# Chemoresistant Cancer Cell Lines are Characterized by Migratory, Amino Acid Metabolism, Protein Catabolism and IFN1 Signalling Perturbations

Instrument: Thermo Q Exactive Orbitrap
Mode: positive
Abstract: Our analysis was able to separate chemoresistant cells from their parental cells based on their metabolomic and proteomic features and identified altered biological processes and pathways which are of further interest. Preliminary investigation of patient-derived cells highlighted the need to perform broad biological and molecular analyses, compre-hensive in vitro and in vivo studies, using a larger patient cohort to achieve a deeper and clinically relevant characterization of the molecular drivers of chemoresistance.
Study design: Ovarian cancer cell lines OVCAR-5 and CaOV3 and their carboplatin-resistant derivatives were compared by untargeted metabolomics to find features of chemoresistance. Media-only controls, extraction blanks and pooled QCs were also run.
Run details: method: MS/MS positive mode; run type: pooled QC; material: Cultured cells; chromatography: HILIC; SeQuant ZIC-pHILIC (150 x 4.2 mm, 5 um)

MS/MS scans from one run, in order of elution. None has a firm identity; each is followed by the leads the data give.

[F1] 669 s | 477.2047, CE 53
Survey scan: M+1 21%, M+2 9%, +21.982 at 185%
> 52.9254 27
> 56.0497 78 C3H6N+
> 58.0653 25
> 61.0108 55 C2H5S+
> 62.9291 39
> 70.0653 126 C4H8N+
> 72.0807 92 C4H10N+
> 84.0446 24
> 84.0807 47 C5H10N+
> 88.0759 39
> 89.0596 39
> 91.0541 26
> 92.0585 88
> 97.0761 63 C5H9N2+
> 99.0917 51 C5H11N2+
> 100.1122 68 C6H14N+
> 104.0531 48 C4H10NS+
> 113.0600 24
> 131.1180 45 C6H15N2O+
> 133.0312 30
> 133.0858 33
> 150.0586 161 C5H12NO2S+
> 210.1485 29
> 212.0951 35
> 233.9620 65
> 234.0772 94 C12H12NO4+
> 239.1058 999 C8H19N2O4S+
> 240.1103 118
> 261.0868 25
> 274.9873 36
> 345.0068 48
> 453.3434 44
> 453.7849 23
> 453.8469 41
What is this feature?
Tentative composition C16H37N4O8S2+. The call may need more than this one scan.

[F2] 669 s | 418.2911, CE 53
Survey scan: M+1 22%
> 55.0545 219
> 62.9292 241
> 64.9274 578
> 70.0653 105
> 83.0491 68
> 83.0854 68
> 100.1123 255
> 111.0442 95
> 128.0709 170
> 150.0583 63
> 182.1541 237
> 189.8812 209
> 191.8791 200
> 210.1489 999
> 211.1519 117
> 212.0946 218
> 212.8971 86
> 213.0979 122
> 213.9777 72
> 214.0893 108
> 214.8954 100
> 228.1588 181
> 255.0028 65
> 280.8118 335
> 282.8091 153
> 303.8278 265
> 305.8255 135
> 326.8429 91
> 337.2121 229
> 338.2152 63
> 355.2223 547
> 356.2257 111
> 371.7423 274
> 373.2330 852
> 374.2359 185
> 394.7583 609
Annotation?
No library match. No formula scored well. Neutral losses: C2H7N to 373.2330. Low-mass fragments fit 128.0709 C6H10NO2+, 111.0442 C6H7O2+, 100.1123 C6H14N+, 83.0854 C6H11+, 83.0491 C5H7O+, 70.0653 C4H8N+, 55.0545 C4H7+.

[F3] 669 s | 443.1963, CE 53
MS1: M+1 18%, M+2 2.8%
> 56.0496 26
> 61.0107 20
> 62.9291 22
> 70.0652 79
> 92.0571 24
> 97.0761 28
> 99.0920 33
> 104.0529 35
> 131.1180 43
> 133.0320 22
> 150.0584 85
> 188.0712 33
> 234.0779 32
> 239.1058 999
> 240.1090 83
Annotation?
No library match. Candidate ion formulas, none certain: C19H31N4O6S+ (score 0.10, explains 86%). Low-mass fragments fit 70.0652 C4H8N+.

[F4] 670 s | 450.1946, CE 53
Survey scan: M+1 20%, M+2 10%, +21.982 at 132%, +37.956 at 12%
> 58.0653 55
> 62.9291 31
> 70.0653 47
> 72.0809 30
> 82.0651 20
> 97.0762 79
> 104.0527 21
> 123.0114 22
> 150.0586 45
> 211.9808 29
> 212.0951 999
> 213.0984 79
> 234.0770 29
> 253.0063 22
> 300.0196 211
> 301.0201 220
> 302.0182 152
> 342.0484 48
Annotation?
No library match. No formula scored well. Low-mass fragments fit 97.0762 C5H9N2+, 58.0653 C3H8N+.

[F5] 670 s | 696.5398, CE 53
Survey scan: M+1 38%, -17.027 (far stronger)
> 55.0545 126 C4H7+
> 82.0652 33
> 83.0492 20
> 83.0856 47 C6H11+
> 92.0583 36
> 100.1123 312 C6H14N+
> 111.0440 42 C6H7O2+
> 128.0704 33
> 139.0867 25
> 182.1538 63 C11H20NO+
> 209.1648 252 C12H21N2O+
> 210.1490 324 C12H20NO2+
> 211.1521 30
> 226.1913 45 C12H24N3O+
> 227.1754 31
> 228.1588 41 C12H22NO3+
> 234.0772 26
> 326.2805 71 C18H36N3O2+
> 336.2268 56
> 343.3052 29
> 435.3325 27
> 452.3602 36
> 661.4982 52
> 679.5109 999 C36H67N6O6+
> 680.5137 390
Annotation?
Tentatively O=C1CCCCC(=O)NCCCCCCNC(=O)CCCCC(=O)NCCCCCCNC(=O)CCCCC(=O)NCCCCCCN1 or a related isomer (C36H66N6O6, [M+NH4]+).
Candidates for C36H66N6O6 [M+NH4]+, with the chance of each: O=C1CCCCC(=O)NCCCCCCNC(=O)CCCCC(=O)NCCCCCCNC(=O)CCCCC(=O)NCCCCCCN1, p=36%; something else, p=64%

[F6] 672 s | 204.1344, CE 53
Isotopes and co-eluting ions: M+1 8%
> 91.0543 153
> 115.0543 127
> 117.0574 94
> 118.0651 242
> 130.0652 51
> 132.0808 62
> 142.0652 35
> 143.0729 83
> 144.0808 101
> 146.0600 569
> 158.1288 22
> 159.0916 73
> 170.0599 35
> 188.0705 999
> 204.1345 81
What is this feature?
Tentative composition C8H18N3O3+. The call may need more than this one scan. Much of the strong signal is not assigned to this ion.

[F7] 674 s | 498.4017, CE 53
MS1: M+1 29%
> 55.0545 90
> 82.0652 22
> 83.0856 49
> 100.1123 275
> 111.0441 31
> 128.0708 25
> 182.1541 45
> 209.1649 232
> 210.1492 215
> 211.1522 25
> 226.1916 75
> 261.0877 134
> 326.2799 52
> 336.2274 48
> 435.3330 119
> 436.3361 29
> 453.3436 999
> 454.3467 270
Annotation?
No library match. No formula scored well. Neutral losses: C2H7N to 453.3436. Low-mass fragments fit 100.1123 C6H14N+, 55.0545 C4H7+.

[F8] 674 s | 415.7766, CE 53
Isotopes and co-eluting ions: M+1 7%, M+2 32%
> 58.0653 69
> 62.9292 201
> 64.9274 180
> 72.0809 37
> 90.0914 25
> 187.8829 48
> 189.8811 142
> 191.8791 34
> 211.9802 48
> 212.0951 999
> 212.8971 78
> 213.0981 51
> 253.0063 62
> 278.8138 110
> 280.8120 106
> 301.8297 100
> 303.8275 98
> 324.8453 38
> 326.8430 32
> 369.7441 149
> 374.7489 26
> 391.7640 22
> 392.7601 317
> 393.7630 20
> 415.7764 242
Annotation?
Reads as inorganic or metal-containing ion.

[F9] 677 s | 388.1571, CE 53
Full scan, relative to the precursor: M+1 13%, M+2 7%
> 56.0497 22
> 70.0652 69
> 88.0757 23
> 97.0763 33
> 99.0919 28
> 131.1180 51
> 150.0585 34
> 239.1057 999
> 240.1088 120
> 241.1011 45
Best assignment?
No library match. No formula scored well. Low-mass fragments fit 131.1180 C6H15N2O+, 70.0652 C4H8N+.

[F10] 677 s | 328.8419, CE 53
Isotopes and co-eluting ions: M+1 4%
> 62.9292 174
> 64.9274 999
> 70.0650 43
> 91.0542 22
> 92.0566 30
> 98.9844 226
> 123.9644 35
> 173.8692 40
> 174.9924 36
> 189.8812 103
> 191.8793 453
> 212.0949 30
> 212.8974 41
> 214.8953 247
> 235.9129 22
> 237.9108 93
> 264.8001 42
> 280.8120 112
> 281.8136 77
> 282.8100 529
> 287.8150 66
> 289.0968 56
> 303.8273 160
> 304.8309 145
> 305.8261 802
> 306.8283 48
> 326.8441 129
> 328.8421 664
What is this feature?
Reads as inorganic or metal-containing ion.

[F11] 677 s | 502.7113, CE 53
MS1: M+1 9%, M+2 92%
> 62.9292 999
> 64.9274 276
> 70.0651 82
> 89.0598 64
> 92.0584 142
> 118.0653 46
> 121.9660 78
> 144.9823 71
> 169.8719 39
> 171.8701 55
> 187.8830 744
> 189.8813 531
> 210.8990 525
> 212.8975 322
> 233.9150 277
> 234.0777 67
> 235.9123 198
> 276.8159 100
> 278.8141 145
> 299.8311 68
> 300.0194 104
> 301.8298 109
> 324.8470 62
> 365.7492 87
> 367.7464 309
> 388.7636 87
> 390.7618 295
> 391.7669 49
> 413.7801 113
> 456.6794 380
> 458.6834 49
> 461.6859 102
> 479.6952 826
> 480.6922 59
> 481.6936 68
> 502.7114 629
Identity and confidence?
Reads as inorganic or metal-containing ion.

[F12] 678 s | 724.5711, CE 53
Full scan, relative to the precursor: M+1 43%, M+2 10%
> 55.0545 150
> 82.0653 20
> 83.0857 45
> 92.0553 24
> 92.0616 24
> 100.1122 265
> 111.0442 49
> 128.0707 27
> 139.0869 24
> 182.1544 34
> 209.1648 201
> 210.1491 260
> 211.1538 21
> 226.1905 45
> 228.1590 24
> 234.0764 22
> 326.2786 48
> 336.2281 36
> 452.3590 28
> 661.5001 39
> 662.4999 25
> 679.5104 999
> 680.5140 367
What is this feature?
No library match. No formula scored well. Low-mass fragments fit 100.1122 C6H14N+, 55.0545 C4H7+.

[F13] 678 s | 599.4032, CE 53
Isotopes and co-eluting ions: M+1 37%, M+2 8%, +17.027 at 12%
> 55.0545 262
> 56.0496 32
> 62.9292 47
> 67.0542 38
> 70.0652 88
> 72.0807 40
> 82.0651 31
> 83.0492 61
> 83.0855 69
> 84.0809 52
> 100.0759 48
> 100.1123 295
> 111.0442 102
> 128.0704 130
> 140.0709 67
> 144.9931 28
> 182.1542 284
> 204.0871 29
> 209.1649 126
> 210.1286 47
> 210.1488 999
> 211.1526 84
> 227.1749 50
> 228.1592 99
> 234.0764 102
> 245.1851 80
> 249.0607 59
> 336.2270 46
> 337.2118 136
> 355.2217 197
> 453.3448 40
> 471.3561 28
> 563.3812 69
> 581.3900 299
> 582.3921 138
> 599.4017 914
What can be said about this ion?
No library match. Candidate ion formulas, none certain: C33H56N2NaO6+ (score 0.11, explains 81%). Low-mass fragments fit 140.0709 C7H10NO2+, 128.0704 C6H10NO2+, 111.0442 C6H7O2+, 100.1123 C6H14N+, 84.0809 C5H10N+, 83.0855 C6H11+, 83.0492 C5H7O+, 70.0652 C4H8N+, 55.0545 C4H7+.

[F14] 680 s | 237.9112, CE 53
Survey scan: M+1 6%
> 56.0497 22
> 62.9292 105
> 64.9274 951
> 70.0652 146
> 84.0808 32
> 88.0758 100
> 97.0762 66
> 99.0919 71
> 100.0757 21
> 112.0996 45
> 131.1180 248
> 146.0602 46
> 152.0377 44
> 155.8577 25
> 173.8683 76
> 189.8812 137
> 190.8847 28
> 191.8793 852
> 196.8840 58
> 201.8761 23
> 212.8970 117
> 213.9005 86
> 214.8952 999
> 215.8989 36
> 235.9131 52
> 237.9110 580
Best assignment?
Reads as inorganic or metal-containing ion.

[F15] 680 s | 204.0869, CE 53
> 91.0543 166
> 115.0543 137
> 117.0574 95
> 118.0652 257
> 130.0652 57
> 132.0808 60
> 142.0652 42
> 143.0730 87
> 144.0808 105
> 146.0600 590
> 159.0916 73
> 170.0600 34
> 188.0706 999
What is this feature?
The ion is C8H14NO5+. Another ion of the same compound would help confirm this. Much of the strong signal is not assigned to this ion. The spectrum may be mixed.

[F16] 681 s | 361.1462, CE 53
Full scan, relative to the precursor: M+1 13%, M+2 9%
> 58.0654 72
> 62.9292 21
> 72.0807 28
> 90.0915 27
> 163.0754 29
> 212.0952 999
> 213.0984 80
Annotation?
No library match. Candidate ion formulas, none certain: C12H29N2O6S2+ (score 0.31, explains 73%). Low-mass fragments fit 58.0654 C3H8N+.
